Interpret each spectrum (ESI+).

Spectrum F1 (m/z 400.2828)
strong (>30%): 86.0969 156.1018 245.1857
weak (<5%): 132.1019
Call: Likely formula C20H37N3O5 ([M+H]+, ion C20H38N3O5+). Likely class: Carboxylic acids and derivatives. Confidence 0.87. RT 102 s.
Chance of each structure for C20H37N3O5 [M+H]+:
  26% CCCCC(NC(=O)C(CC(C)C)NC(=O)C(CC(C)C)NC(C)=O)C(=O)O
  74% not listed
Annotated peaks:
  86.0969 C5H12N+
  132.1019 C6H14NO2+
  156.1018 C8H14NO2+
  245.1857 C12H25N2O3+

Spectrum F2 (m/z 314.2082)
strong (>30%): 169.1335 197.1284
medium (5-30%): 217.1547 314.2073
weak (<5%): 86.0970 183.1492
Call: Tentatively Pro-Val-Val, CC(C)C(NC(=O)C(NC(=O)C1CCCN1)C(C)C)C(=O)O or a related isomer (C15H27N3O4, [M+H]+). Confidence 0.60. RT 105 s.
Chance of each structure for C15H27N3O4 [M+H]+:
  60% Pro-Val-Val, CC(C)C(NC(=O)C(NC(=O)C1CCCN1)C(C)C)C(=O)O
  40% not listed
Annotated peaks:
  86.0970 C5H12N+
  169.1335 C9H17N2O+
  183.1492 C10H19N2O+
  197.1284 C10H17N2O2+
  217.1547 C10H21N2O3+ (loss of C5H7NO)
  314.2073 C15H28N3O4+ precursor

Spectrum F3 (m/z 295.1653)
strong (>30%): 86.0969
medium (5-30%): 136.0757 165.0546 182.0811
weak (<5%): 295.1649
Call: Tentatively H-Leu-Tyr-OH, CC(C)CC(N)C(=O)NC(Cc1ccc(O)cc1)C(=O)O or a related isomer (C15H22N2O4, [M+H]+). Likely class: Carboxylic acids and derivatives. Confidence 0.65. RT 107 s.
Chance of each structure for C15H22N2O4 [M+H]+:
  65% H-Leu-Tyr-OH, CC(C)CC(N)C(=O)NC(Cc1ccc(O)cc1)C(=O)O
  11% Ile-Tyr, CCC(C)C(N)C(=O)NC(Cc1ccc(O)cc1)C(=O)O
  24% not listed
Annotated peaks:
  86.0969 C5H12N+
  136.0757 C8H10NO+
  165.0546 C9H9O3+
  182.0811 C9H12NO3+
  295.1649 C15H23N2O4+ precursor

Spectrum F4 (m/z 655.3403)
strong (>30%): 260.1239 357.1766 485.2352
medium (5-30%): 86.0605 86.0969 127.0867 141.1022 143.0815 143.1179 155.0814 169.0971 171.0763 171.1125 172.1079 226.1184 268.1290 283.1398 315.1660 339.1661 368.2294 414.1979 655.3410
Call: Best ion formula, uncertain: C28H47N8O10+. Confidence 0.58. RT 102 s.
Annotated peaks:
  86.0605 C4H8NO+
  86.0969 C5H12N+
  127.0867 C6H11N2O+
  141.1022 C7H13N2O+
  143.0815 C6H11N2O2+
  143.1179 C7H15N2O+
  155.0814 C7H11N2O2+
  169.0971 C8H13N2O2+
  171.0763 C7H11N2O3+
  171.1125 C8H15N2O2+
  172.1079 C7H14N3O2+
  226.1184 C10H16N3O3+
  260.1239 C10H18N3O5+
  268.1290 C12H18N3O4+
  414.1979 C17H28N5O7+
  485.2352 C20H33N6O8+
  655.3410 C28H47N8O10+ precursor

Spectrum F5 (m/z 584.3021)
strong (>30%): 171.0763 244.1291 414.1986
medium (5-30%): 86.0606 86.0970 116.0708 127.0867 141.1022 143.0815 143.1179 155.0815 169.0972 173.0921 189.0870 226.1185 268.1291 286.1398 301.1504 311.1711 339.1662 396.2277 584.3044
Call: Best ion formula, uncertain: C25H42N7O9+. Confidence 0.64. RT 103 s.
Annotated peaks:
  86.0606 C4H8NO+
  86.0970 C5H12N+
  116.0708 C5H10NO2+
  127.0867 C6H11N2O+
  141.1022 C7H13N2O+
  143.0815 C6H11N2O2+
  143.1179 C7H15N2O+
  155.0815 C7H11N2O2+
  169.0972 C8H13N2O2+
  171.0763 C7H11N2O3+
  173.0921 C7H13N2O3+
  189.0870 C7H13N2O4+
  226.1185 C10H16N3O3+
  244.1291 C10H18N3O4+
  268.1291 C12H18N3O4+
  286.1398 C12H20N3O5+
  396.2277 C23H30N3O3+
  414.1986 C17H28N5O7+
  584.3044 C25H42N7O9+ precursor

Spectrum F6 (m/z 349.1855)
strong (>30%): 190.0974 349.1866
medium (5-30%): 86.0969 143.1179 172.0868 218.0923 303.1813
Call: Best ion formula, uncertain: C17H25N4O4+. Likely class: Carboxylic acids and derivatives. Confidence 0.71. RT 104 s.
Annotated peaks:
  86.0969 C5H12N+
  143.1179 C7H15N2O+
  172.0868 C10H10N3+
  190.0974 C10H12N3O+
  218.0923 C11H12N3O2+
  303.1813 C16H23N4O2+ (loss of CH2O2)
  349.1866 C17H25N4O4+ precursor

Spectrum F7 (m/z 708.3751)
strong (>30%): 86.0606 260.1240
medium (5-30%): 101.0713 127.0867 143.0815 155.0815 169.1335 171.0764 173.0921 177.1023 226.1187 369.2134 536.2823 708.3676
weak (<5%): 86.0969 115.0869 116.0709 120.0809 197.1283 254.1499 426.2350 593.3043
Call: By mass alone: 173.0921 C7H13N2O3+, 171.0764 C7H11N2O3+, 155.0815 C7H11N2O2+, 143.0815 C6H11N2O2+, 127.0867 C6H11N2O+, 101.0713 C4H9N2O+, 86.0606 C4H8NO+. RT 105 s.

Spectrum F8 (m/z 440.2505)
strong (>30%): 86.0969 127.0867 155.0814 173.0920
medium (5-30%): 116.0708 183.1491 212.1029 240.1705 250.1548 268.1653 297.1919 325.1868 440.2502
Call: Tentatively CC(C)CC(NC(=O)C1CCCN1C(=O)CN)C(=O)NCC(=O)N1CCCC1C(=O)O or a related isomer (C20H33N5O6, [M+H]+). Confidence 0.56. RT 107 s.
Chance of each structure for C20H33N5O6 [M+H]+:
  56% CC(C)CC(NC(=O)C1CCCN1C(=O)CN)C(=O)NCC(=O)N1CCCC1C(=O)O
  14% CCC(C)C(NC(=O)C1CCCN1C(=O)CN)C(=O)NCC(=O)N1CCCC1C(=O)O
  30% not listed
Annotated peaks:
  86.0969 C5H12N+
  116.0708 C5H10NO2+
  127.0867 C6H11N2O+
  155.0814 C7H11N2O2+
  173.0920 C7H13N2O3+
  183.1491 C10H19N2O+
  212.1029 C9H14N3O3+
  240.1705 C12H22N3O2+
  250.1548 C13H20N3O2+
  268.1653 C13H22N3O3+
  297.1919 C14H25N4O3+
  325.1868 C15H25N4O4+
  440.2502 C20H34N5O6+ precursor

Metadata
Instrument: Q Exactive
This injection: medium: iron-supplemented medium; run type: medium control; extract: PPL SPE, not acidified
Dataset: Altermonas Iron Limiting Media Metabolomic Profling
